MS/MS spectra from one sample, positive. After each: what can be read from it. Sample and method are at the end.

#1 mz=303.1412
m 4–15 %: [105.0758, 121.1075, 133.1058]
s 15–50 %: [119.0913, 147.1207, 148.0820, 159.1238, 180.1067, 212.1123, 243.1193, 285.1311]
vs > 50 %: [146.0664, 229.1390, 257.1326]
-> Best ion formula, uncertain: C13H23N2O4S+. A better scan would help confirm this. (p = 0.64). Retention time: 4.2 min.
Fragment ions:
  133.1058: C7H17S+
  147.1207: C8H19S+
  180.1067: C7H18NO2S+
  212.1123: C11H18NOS+
  229.1390: C11H21N2OS+
  243.1193: C11H19N2O2S+
  257.1326: C12H21N2O2S+
  285.1311: C13H21N2O3S+

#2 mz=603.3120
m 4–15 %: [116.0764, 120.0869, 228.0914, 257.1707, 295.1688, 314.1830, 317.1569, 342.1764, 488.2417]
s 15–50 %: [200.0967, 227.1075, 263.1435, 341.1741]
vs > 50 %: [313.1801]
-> Best ion formula, uncertain: C30H43N4O9+. (p = 0.53). Retention time: 4.6 min.
Fragment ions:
  227.1075: C15H15O2+
  263.1435: C19H19O+
  488.2417: C25H34N3O7+

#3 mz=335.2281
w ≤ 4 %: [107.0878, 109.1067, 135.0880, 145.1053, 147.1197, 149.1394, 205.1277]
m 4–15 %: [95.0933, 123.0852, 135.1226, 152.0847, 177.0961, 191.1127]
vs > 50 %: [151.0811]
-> Formula candidates: C17H35O4S+ 0.10. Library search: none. Retention time: 6.1 min.

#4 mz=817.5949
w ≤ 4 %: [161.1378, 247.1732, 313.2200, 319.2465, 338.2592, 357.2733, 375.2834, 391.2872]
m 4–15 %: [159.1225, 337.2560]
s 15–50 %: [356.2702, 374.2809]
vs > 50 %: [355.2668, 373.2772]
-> Best ion formula, uncertain: C48H81O10+. A better scan would help confirm this. (p = 0.83). Retention time: 5.1 min.
Chance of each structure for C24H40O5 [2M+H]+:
  Muricholic acid, CC(CCC(=O)O)C1CCC2C3C(O)C(O)C4CC(O)CCC4(C)C3CCC12C, p=0.30
  CC(CCC(=O)O)C1CCC2C3C(O)CC4CC(O)CCC4(C)C3C(O)CC12C, p=0.05
  none of these, p=0.65
Fragment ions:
  337.2560: C24H33O+
  355.2668: C24H35O2+
  373.2772: C24H37O3+

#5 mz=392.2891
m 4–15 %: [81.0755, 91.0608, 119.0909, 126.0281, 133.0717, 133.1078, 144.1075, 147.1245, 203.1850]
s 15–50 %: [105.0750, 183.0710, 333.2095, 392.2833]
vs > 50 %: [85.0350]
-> Small ions: 147.1245 C5H15N4O+. No formula scored well. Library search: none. Retention time: 6.1 min.

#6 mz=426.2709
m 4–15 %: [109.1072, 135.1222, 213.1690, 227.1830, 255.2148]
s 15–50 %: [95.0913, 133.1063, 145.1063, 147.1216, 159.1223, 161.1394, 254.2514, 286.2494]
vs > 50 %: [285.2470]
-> Small ions: 161.1394 C6H17N4O+. Formula candidates: C23H40NO4S+ 0.10. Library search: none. Retention time: 6.1 min.

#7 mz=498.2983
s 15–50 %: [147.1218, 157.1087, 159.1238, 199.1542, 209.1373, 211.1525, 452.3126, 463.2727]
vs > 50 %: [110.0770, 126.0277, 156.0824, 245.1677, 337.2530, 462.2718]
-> Small ions: 159.1238 C6H15N4O+, 156.0824 C11H10N+. No formula scored well. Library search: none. Retention time: 4.7 min.

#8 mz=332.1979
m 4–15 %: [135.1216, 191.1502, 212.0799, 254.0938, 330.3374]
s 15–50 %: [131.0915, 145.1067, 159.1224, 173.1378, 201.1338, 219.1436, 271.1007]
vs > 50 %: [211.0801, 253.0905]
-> No formula scored well. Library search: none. Retention time: 4.4 min.

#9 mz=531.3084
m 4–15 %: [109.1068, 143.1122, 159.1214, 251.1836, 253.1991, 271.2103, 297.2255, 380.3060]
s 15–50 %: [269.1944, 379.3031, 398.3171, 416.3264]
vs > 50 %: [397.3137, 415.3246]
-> Best ion formula, uncertain: C27H48O8P+. A better scan would help confirm this. Some main peaks are unassigned, so the spectrum may be mixed. Retention time: 4.8 min.

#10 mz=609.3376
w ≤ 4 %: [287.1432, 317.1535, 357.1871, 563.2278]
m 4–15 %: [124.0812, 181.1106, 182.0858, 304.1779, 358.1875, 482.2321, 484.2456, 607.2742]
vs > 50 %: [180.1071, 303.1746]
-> Best ion formula, uncertain: C33H45N4O7+. Retention time: 4.7 min.

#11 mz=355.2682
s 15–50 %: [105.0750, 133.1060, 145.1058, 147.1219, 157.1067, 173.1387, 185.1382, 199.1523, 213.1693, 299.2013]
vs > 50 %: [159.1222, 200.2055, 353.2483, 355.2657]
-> Best ion formula, uncertain: C24H35O2+. A better scan would help confirm this. Some main peaks are unassigned, so the spectrum may be mixed. Retention time: 4.9 min.

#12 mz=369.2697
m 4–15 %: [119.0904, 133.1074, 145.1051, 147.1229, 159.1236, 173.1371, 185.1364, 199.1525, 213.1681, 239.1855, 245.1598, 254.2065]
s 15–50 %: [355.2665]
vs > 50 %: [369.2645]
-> Small ions: 159.1236 C6H15N4O+. Formula candidates: C19H37N4OS+ 0.10. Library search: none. Retention time: 5.6 min.

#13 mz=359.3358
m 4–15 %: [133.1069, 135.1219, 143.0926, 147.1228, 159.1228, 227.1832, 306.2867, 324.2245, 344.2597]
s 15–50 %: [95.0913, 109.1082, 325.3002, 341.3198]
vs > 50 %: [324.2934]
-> Small ions: 143.0926 C5H11N4O+. No formula scored well. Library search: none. Retention time: 5.2 min.

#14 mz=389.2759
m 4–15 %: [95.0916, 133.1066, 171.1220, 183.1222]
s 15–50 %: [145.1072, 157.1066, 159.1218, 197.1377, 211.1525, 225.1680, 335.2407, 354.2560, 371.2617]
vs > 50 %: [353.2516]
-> Formula candidates: C21H41O4S+ 0.12. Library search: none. Retention time: 4.5 min.

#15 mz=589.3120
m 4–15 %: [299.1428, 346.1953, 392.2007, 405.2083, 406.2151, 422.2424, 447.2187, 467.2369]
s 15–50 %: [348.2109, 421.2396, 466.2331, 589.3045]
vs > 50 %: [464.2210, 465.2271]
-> Likely formula C33H40N4O6 ([M+H]+, ion C33H41N4O6+). Likely class: Tetrapyrroles and derivatives. (p = 0.87). Retention time: 4.9 min.
Chance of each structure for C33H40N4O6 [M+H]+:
  CC=C1C(=CC2=NC(=Cc3[nH]c(CC4NC(=O)C(CC)=C4C)c(C)c3CCC(=O)O)C(CCC(=O)O)=C2C)NC(=O)C1C (in silico), p=0.13
  none of these, p=0.87
Fragment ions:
  346.1953: C22H24N3O+
  348.2109: C22H26N3O+
  406.2151: C24H28N3O3+
  447.2187: C28H31O5+
  465.2271: C28H33O6+
  589.3045: precursor

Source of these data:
Organism: Mus musculus
MS platform: impact
Extract: 50% methanol
Time: day 0 post-infection
Method: LC-MS C18 positive ESI, maXis Impact
Latitude and longitude as deposited: 32.84 N, 117.26 W
Infection phase: pre
Health: Chagas disease (infected)
Treatment: Trypanosoma cruzi infection (CL+Luc)
Material: feces
